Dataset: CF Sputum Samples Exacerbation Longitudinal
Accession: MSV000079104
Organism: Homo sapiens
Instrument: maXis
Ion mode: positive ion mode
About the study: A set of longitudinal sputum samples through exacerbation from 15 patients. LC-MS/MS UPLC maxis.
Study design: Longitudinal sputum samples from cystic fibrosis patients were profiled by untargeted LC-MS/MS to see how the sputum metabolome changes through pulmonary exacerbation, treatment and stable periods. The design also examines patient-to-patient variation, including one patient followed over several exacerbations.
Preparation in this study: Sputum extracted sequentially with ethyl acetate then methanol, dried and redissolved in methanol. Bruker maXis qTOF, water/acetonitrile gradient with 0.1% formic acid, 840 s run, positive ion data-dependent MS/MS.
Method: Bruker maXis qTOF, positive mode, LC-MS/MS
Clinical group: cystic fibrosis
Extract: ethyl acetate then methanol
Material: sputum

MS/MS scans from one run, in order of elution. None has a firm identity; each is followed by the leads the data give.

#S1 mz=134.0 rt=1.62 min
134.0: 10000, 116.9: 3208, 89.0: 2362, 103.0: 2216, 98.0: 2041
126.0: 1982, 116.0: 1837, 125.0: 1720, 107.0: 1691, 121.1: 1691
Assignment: Likely inorganic or metal-containing ion.

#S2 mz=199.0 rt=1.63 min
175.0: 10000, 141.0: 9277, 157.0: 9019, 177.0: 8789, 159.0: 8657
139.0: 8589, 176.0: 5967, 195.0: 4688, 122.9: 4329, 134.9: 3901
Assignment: Likely inorganic or metal-containing ion.

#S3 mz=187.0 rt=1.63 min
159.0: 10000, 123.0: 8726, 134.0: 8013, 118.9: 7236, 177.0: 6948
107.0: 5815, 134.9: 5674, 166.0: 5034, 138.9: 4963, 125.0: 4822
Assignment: Likely inorganic or metal-containing ion.

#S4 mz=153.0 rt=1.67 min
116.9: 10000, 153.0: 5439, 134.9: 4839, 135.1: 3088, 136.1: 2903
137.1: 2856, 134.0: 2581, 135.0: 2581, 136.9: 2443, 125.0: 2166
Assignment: Likely inorganic or metal-containing ion. A better scan would help confirm this.

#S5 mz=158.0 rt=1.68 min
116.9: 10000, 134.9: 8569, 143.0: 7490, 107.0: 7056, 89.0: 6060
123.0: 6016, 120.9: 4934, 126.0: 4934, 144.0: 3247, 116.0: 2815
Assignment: Likely inorganic or metal-containing ion.

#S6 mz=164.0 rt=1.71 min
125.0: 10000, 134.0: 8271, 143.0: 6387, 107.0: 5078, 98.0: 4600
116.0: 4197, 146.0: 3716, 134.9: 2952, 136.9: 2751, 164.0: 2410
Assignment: Likely inorganic or metal-containing ion.

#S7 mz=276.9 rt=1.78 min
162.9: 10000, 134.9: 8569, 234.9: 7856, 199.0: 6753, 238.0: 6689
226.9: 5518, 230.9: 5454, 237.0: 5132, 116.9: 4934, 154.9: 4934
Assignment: Likely inorganic or metal-containing ion.

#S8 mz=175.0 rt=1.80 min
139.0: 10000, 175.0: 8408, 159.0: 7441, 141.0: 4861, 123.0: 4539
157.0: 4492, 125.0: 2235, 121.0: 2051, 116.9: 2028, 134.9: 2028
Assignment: Likely inorganic or metal-containing ion.

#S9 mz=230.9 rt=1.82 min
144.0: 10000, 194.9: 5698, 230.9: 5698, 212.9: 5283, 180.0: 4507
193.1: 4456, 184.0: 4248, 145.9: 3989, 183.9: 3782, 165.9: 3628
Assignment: Likely inorganic or metal-containing ion.

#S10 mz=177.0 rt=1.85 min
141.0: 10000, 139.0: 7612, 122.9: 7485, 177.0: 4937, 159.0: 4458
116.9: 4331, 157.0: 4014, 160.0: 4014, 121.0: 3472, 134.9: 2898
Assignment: Likely inorganic or metal-containing ion.

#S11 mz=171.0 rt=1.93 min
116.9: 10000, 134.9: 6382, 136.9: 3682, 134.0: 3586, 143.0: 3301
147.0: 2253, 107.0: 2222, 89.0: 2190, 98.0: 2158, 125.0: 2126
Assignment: Likely inorganic or metal-containing ion.

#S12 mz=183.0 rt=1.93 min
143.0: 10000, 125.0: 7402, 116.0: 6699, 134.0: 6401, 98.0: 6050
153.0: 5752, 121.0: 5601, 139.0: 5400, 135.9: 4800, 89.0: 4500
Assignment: Likely inorganic or metal-containing ion.

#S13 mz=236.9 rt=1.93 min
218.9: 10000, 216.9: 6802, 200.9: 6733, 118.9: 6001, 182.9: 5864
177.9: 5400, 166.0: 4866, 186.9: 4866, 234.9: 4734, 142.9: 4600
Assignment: Likely inorganic or metal-containing ion.

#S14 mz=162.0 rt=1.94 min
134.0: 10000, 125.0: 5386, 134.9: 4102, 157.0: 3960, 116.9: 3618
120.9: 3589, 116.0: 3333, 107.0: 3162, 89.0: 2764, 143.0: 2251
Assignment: Likely inorganic or metal-containing ion.

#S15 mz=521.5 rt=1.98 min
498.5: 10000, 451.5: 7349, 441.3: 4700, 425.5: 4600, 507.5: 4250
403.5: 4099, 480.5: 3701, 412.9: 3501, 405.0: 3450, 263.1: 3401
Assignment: Likely inorganic or metal-containing ion.

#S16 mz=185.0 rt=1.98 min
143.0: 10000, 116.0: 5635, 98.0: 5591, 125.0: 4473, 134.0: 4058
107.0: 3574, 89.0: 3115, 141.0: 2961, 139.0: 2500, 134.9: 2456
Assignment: Likely inorganic or metal-containing ion.

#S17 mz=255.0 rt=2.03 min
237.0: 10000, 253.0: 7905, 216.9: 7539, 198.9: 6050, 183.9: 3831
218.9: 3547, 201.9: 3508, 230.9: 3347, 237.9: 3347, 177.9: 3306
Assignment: Likely inorganic or metal-containing ion.

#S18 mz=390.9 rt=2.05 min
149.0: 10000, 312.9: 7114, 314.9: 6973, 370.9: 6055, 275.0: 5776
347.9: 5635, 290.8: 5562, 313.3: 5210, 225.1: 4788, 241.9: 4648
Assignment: Likely inorganic or metal-containing ion.

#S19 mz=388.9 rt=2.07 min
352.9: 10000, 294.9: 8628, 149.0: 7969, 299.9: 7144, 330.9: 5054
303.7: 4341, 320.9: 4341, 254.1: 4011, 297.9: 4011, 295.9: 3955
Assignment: Likely inorganic or metal-containing ion.

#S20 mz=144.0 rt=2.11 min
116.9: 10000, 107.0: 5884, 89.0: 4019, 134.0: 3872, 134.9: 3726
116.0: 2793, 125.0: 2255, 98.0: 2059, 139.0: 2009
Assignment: Likely inorganic or metal-containing ion.

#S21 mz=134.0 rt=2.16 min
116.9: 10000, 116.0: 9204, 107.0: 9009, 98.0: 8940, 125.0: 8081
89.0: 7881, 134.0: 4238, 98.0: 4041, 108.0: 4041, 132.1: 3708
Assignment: Likely inorganic or metal-containing ion.

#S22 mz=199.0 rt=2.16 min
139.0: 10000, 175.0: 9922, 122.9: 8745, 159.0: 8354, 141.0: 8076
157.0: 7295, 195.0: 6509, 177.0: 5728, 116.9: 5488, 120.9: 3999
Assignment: Likely inorganic or metal-containing ion.

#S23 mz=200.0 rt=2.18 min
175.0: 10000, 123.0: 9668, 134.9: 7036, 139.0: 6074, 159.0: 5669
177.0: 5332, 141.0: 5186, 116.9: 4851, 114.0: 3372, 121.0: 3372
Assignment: Likely inorganic or metal-containing ion.

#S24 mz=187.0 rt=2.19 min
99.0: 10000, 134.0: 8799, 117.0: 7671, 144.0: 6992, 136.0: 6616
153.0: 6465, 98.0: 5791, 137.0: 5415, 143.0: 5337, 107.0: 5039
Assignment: Likely inorganic or metal-containing ion.

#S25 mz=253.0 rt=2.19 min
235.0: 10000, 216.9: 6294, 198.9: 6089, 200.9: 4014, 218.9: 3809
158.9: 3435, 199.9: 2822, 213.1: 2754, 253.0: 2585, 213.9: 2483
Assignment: Likely inorganic or metal-containing ion.

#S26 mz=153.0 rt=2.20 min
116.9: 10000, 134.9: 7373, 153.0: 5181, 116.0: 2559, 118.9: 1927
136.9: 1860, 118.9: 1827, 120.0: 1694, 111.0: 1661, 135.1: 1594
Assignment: Likely inorganic or metal-containing ion.

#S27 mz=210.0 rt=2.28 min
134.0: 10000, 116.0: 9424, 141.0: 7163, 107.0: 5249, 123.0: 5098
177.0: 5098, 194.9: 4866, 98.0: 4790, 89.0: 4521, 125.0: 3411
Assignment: Likely inorganic or metal-containing ion.

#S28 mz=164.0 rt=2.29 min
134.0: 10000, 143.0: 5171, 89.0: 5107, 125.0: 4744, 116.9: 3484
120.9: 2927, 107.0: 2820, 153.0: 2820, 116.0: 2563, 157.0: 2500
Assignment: Likely inorganic or metal-containing ion.

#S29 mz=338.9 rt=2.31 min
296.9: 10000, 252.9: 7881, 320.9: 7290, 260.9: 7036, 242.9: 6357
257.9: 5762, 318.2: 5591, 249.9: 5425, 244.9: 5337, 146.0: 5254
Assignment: Likely inorganic or metal-containing ion.

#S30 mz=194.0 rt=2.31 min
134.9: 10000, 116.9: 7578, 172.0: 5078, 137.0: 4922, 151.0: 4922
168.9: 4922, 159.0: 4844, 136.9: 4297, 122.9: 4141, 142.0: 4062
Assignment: Likely inorganic or metal-containing ion.

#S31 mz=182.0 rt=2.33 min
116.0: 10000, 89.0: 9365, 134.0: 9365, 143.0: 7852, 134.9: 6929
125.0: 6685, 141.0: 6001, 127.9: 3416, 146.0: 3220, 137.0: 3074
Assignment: Likely inorganic or metal-containing ion.

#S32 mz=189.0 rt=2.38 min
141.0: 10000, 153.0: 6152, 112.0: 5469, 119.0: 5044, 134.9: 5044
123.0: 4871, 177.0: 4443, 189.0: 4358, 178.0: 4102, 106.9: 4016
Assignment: Likely inorganic or metal-containing ion.

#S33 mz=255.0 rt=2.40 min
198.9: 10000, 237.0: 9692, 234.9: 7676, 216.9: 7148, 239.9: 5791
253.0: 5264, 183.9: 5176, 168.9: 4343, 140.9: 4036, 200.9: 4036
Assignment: Likely inorganic or metal-containing ion.

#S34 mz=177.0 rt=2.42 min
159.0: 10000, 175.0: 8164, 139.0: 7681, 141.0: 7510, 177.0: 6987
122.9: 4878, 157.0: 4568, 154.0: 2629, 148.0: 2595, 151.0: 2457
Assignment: Likely inorganic or metal-containing ion.
